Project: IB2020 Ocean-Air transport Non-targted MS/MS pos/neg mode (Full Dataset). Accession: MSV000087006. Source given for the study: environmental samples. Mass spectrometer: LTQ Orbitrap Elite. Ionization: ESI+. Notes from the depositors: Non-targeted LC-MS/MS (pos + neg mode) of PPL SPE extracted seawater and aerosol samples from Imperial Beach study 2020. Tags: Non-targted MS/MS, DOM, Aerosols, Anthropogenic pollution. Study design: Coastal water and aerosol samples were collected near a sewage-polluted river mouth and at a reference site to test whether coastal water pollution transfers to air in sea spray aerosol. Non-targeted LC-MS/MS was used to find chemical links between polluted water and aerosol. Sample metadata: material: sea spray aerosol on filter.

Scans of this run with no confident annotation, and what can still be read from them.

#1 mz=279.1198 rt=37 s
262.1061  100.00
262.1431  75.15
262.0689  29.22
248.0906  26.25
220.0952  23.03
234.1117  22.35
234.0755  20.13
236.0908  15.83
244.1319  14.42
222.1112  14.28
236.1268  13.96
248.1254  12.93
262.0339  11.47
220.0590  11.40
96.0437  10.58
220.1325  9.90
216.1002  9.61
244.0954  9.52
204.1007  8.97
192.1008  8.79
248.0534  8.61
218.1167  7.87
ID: Fragments with one fitting formula: 96.0437 C5H6NO+. No formula scored well. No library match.

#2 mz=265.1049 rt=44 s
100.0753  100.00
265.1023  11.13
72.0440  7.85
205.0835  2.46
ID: Fragments with one fitting formula: 100.0753 C5H10NO+, 72.0440 C3H6NO+. No formula scored well. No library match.

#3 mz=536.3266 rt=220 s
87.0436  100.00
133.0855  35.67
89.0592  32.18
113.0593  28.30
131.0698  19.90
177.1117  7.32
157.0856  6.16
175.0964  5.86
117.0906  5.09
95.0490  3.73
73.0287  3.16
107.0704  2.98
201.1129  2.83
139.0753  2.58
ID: C22H50NO13+; most likely C22H46O13 as [M+NH4]+. No structure assigned. Likely class: Organooxygen compounds.
Peak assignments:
  m/z 177.1117 C8H17O4+
  m/z 175.0964 C8H15O4+
  m/z 157.0856 C8H13O3+
  m/z 133.0855 C6H13O3+
  m/z 131.0698 C6H11O3+
  m/z 117.0906 C6H13O2+
  m/z 113.0593 C6H9O2+
  m/z 89.0592 C4H9O2+
  m/z 87.0436 C4H7O2+

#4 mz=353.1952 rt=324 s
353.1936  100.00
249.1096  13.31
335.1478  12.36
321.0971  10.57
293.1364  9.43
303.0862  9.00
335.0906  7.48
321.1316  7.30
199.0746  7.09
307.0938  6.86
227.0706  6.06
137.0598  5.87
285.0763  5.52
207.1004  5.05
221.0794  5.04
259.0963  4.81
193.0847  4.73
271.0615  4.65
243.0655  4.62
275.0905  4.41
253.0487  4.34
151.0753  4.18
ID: Ion formula probably C19H29O6+.

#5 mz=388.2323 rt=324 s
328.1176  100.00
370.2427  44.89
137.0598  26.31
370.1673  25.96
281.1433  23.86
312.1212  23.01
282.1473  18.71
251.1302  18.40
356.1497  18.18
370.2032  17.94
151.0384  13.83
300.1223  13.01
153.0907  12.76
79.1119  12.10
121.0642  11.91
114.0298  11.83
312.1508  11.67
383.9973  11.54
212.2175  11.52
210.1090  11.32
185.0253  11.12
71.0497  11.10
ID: Ion formula probably C19H34NO7+. This ion alone may not settle the call.

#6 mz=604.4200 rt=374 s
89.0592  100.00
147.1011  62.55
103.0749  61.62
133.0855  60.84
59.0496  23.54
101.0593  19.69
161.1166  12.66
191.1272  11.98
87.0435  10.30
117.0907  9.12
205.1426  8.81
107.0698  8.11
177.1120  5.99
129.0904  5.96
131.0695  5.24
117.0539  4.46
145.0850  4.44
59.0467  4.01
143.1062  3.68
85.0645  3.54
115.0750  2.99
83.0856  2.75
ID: Tentative formulas, best first: C35H58NO7+ (score 0.70, explains 91%). If C35H58NO7+: fragments: 205.1426 C10H21O4+, 191.1272 C9H19O4+, 161.1166 C8H17O3+, 147.1011 C7H15O3+, 145.0850 C7H13O3+, 131.0695 C6H11O3+, 129.0904 C7H13O2+, 117.0907 C6H13O2+, 117.0539 C5H9O3+, 107.0698 C4H11O3+, 103.0749 C5H11O2+, 101.0593 C5H9O2+, 87.0435 C4H7O2+, 59.0496 C3H7O+. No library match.

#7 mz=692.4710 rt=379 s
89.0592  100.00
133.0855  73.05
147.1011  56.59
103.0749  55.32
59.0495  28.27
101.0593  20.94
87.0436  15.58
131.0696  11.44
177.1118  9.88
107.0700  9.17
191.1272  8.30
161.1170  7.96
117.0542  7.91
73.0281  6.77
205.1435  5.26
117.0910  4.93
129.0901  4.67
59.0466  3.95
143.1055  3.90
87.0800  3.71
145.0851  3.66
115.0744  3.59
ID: Tentative formulas, best first: C39H66NO9+ (score 0.74, explains 83%). If right, neutral C39H65NO9, [M+H]+. If C39H66NO9+: fragments: 205.1435 C10H21O4+, 191.1272 C9H19O4+, 161.1170 C8H17O3+, 147.1011 C7H15O3+, 131.0696 C6H11O3+, 129.0901 C7H13O2+, 117.0910 C6H13O2+, 117.0542 C5H9O3+, 107.0700 C4H11O3+, 103.0749 C5H11O2+, 101.0593 C5H9O2+, 87.0436 C4H7O2+, 73.0281 C3H5O2+, 59.0495 C3H7O+. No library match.

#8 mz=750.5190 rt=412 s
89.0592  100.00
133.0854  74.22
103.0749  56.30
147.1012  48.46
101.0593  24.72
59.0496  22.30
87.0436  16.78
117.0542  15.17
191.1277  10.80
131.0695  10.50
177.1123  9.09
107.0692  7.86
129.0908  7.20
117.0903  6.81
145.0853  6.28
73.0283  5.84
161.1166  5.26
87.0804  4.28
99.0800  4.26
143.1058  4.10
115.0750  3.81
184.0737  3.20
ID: Fragments with one fitting formula: 161.1166 C8H17O3+, 147.1012 C7H15O3+, 145.0853 C7H13O3+, 133.0854 C6H13O3+, 131.0695 C6H11O3+, 129.0908 C7H13O2+, 117.0903 C6H13O2+, 117.0542 C5H9O3+, 103.0749 C5H11O2+, 101.0593 C5H9O2+, 89.0592 C4H9O2+, 87.0436 C4H7O2+, 73.0283 C3H5O2+. No formula scored well. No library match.

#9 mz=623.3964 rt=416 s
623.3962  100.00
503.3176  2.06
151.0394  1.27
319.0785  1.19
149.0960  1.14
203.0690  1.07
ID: C29H60NaO12+; most likely C29H60O12 as [M+Na]+. No structure assigned. Likely class: Organooxygen compounds. This ion alone may not settle the call.
Peak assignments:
  m/z 623.3962 precursor
  m/z 503.3176 C24H48NaO9+
  m/z 203.0690 C12H11O3+
  m/z 151.0394 C8H7O3+
  m/z 149.0960 C10H13O+

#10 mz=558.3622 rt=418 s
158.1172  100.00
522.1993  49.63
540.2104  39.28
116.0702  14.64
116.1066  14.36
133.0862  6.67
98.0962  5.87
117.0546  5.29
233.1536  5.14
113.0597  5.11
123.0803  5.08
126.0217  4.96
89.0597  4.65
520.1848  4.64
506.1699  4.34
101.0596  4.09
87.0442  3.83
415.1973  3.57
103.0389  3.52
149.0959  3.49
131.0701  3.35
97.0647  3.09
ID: Ion formula probably C29H52NO9+.
Peak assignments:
  m/z 233.1536 C15H21O2+
  m/z 158.1172 C8H16NO2+
  m/z 133.0862 C6H13O3+
  m/z 123.0803 C8H11O+
  m/z 117.0546 C5H9O3+
  m/z 116.1066 C6H14NO+
  m/z 116.0702 C5H10NO2+
  m/z 113.0597 C6H9O2+
  m/z 101.0596 C5H9O2+
  m/z 98.0962 C6H12N+
  m/z 89.0597 C4H9O2+

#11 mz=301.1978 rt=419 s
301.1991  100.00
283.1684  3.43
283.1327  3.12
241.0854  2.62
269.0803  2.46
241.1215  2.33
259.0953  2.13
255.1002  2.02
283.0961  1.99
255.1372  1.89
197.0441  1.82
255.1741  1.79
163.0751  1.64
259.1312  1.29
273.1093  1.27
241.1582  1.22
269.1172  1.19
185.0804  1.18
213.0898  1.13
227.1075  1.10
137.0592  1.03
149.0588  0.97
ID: The ion is C14H30NaO5+. This ion alone may not settle the call.

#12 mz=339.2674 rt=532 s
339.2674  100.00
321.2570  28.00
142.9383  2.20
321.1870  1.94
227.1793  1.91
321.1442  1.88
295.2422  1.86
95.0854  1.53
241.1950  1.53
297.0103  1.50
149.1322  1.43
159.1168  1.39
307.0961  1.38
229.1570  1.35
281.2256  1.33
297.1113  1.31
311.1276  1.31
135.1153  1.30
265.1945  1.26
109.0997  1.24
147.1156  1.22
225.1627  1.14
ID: Ion formula probably C24H35O+.
Peak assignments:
  m/z 339.2674 precursor
  m/z 321.2570 C24H33+
  m/z 281.2256 C21H29+
  m/z 265.1945 C20H25+
  m/z 241.1950 C18H25+
  m/z 229.1570 C16H21O+
  m/z 227.1793 C17H23+
  m/z 225.1627 C17H21+
  m/z 159.1168 C12H15+
  m/z 149.1322 C11H17+
  m/z 147.1156 C11H15+
  m/z 95.0854 C7H11+
Chance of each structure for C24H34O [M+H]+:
  C=C1CCCCC1=CC=C1CCCC2(C)C1CCC2C(C)C=CC=O: 14%
  CC12CCC3C(CCC4CC(=C5C=CC=C5)CCC43C)C1CCC2O: 11%
  CC(C=CC1=C(C)CCCC1(C)C)=CC=C1CCCCCC1=CC=O: 9%
  not listed: 66%

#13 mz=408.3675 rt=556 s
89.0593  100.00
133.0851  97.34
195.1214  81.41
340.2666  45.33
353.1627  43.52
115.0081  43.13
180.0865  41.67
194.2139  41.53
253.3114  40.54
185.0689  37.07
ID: C22H50NO5+; most likely C22H46O5 as [M+NH4]+. No structure assigned.

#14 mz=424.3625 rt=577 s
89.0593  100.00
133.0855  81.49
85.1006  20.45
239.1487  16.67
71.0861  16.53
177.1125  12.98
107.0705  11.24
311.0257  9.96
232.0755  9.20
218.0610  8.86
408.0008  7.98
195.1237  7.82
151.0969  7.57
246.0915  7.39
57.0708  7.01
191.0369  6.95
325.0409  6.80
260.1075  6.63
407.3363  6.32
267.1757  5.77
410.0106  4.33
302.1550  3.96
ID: Likely Laureth-5, CCCCCCCCCCCCOCCOCCOCCOCCOCCO or a close isomer (C22H46O6, [M+NH4]+). Likely class: Organooxygen compounds.
Peak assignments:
  m/z 407.3363 C22H47O6+
  m/z 239.1487 C10H23O6+
  m/z 151.0969 C6H15O4+
  m/z 107.0705 C4H11O3+
  m/z 85.1006 C6H13+
  m/z 71.0861 C5H11+
Chance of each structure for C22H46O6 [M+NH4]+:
  Laureth-5, CCCCCCCCCCCCOCCOCCOCCOCCOCCO: 45%
  CCCCCCCCCCC(C)OCCOCCOCCOCCOCCO: 17%
  CCCCCCCCCC(CC)OCCOCCOCCOCCOCCO: 9%
  CCCCCCCC(CCCC)OCCOCCOCCOCCOCCO: 4%
  not listed: 25%

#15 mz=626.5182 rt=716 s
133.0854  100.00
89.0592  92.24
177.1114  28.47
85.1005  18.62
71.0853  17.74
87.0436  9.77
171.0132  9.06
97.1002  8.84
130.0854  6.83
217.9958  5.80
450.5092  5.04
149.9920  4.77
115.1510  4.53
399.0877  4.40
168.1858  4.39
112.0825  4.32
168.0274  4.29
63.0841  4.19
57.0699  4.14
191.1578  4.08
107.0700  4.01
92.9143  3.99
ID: Tentatively CCCCCCCCCCCCCCCCCOCCOCCOCCOCCOCCOCCOCCOCCO or a related isomer (C33H68O9, [M+NH4]+). Likely class: Organooxygen compounds.
Peak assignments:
  m/z 171.0132 C3H7O8+
  m/z 107.0700 C4H11O3+
  m/z 97.1002 C7H13+
  m/z 87.0436 C4H7O2+
  m/z 85.1005 C6H13+
  m/z 71.0853 C5H11+
  m/z 57.0699 C4H9+
Chance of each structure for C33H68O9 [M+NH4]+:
  CCCCCCCCCCCCCCCCCOCCOCCOCCOCCOCCOCCOCCOCCO: 39%
  CCCCCCCCCCCCCCCOCC(C)OCC(C)OCCOCCOCCOCCOCCOCCO: 7%
  not listed: 54%
